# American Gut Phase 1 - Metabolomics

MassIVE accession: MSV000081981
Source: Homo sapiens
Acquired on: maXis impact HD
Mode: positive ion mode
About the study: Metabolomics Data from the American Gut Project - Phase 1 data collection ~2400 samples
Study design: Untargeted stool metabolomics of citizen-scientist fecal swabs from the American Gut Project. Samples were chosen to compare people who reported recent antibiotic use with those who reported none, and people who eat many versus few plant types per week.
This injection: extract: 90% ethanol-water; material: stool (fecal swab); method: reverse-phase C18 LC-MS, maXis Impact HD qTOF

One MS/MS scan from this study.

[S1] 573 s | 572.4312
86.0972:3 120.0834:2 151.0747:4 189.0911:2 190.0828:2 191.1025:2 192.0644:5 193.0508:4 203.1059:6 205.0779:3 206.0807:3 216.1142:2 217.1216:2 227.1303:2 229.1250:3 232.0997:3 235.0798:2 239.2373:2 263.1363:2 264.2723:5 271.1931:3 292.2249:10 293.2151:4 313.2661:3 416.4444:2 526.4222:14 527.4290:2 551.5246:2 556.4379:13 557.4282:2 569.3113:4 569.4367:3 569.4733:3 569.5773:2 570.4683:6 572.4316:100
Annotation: Tentative composition C35H58NO5+.
